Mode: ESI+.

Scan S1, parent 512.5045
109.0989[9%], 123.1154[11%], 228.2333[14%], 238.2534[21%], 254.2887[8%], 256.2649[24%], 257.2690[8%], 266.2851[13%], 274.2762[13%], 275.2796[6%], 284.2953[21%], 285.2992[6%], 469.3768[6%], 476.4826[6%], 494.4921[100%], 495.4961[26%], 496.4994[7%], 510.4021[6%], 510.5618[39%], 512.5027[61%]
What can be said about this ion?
Tentatively the lipid Cer 32:0;O2 (C32H65NO3, [M+H]+). This scan alone may not settle the call. RT = 13.0 min.
Peak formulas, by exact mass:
- 228.2333 = C14H30NO+
- 238.2534 = C16H32N+
- 256.2649 = C16H34NO+
- 266.2851 = C18H36N+
- 284.2953 = C18H38NO+
- 476.4826 = C32H62NO+ (2 H2O lost)
- 494.4921 = C32H64NO2+ (H2O lost)
- 512.5027 = precursor

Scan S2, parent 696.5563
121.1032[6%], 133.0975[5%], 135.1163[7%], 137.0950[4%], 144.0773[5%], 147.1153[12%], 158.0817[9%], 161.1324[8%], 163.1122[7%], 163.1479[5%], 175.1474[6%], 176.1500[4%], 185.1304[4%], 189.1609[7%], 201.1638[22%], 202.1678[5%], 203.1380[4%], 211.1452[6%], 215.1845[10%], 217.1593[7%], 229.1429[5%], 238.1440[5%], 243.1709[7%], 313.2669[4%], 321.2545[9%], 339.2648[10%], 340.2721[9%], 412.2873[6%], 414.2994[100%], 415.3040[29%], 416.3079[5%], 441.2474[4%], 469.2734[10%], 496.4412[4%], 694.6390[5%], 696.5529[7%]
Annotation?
Ion formula probably C44H74NO5+. This scan alone may not settle the call. RT = 12.4 min.
Peak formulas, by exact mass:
- 135.1163 = C10H15+
- 158.0817 = C7H12NO3+
- 161.1324 = C12H17+
- 163.1122 = C11H15O+
- 163.1479 = C12H19+
- 175.1474 = C13H19+
- 201.1638 = C15H21+
- 217.1593 = C15H21O+
- 229.1429 = C12H21O4+
- 238.1440 = C13H20NO3+
- 412.2873 = C26H38NO3+
- 414.2994 = C26H40NO3+
- 696.5529 = precursor

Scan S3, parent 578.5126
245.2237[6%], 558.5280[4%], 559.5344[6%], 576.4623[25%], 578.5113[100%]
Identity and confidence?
The ion is C34H69NNaO4+. This ion alone may not settle the call. RT = 12.9 min

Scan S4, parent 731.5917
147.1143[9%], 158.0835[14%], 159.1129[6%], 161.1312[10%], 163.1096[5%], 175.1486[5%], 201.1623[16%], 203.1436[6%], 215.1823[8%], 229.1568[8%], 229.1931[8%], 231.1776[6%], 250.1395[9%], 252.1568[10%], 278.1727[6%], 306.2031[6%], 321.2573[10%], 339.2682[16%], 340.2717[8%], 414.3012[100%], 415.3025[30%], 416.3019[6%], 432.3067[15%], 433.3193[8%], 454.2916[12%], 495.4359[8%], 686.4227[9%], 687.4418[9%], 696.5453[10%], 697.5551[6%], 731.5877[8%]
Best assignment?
Ion formula probably C44H79N2O6+. RT = 12.4 min.
Peak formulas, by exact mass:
- 158.0835 = C10H10N2+•
- 159.1129 = C7H15N2O2+
- 175.1486 = C13H19+
- 203.1436 = C14H19O+
- 321.2573 = C24H33+
- 339.2682 = C24H35O+
- 414.3012 = C26H40NO3+
- 416.3019 = C22H42NO6+
- 697.5551 = C43H73N2O5+ (CH6O lost)
- 731.5877 = precursor

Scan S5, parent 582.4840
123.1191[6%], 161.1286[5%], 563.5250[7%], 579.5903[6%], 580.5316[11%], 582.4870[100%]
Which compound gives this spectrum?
The ion is C36H65NNaO3+. This ion alone may not settle the call. RT = 12.4 min

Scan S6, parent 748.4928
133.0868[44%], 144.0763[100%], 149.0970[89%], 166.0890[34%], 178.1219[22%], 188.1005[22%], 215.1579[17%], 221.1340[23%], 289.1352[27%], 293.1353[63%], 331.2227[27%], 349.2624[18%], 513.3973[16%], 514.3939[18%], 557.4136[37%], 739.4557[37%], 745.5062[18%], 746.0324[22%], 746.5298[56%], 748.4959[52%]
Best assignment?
By mass alone: 149.0970 C10H13O+, 144.0763 C5H10N3O2+, 133.0868 C6H13O3+. Commonly read as 133.0868 (polyethylene glycol unit), though other structures fit. RT = 12.2 min

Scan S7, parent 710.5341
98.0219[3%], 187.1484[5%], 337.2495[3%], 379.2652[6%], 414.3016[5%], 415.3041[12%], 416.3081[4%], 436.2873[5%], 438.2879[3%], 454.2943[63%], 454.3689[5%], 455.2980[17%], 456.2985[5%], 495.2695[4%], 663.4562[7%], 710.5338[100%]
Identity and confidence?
Ion formula probably C42H73NNaO6+. This scan alone may not settle the call. RT = 12.4 min.
Ranked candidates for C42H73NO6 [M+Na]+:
- 0.15 CCCCCCCCCCCCCCCC(=O)OC1CCC2(C)C(CCC3C2CC(O)C2(C)C(C(C)CCC(=O)NCC(=O)O)CCC32)C1
- 0.05 CCCCCCCCCCCCCCCC(=O)OC1CCC2(C)C(C1)CC(O)C1C2CCC2(C)C(C(C)CCC(=O)NCC(=O)O)CCC12 (in silico)
- 0.80 other
Peak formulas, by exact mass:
- 98.0219 = C2H5NNaO2+
- 187.1484 = C14H19+
- 337.2495 = C22H34NaO+
- 379.2652 = C26H35O2+
- 414.3016 = C26H40NO3+
- 438.2879 = C24H40NO6+
- 454.2943 = C26H41NNaO4+
- 454.3689 = C30H48NO2+
- 710.5338 = precursor

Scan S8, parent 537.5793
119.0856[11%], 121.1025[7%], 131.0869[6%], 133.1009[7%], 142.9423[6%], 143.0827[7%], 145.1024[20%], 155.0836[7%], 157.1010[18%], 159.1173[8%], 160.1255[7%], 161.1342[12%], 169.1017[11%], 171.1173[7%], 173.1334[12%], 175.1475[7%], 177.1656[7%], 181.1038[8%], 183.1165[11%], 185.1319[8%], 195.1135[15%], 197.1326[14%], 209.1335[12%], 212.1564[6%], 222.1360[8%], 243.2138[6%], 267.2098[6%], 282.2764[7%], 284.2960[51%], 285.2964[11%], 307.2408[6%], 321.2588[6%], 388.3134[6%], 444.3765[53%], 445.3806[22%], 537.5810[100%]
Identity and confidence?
By mass alone: 173.1334 C13H17+, 171.1173 C13H15+, 169.1017 C13H13+, 159.1173 C12H15+, 157.1010 C12H13+, 133.1009 C10H13+, 119.0856 C9H11+. RT = 12.3 min

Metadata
Organism or sample type: Homo sapiens
Acquired on: maXis
Study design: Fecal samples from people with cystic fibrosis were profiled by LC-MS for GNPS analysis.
Clinical group: cystic fibrosis
Material: feces
Project: CF Fecal study
Keywords: cystic fibrosis, fecal
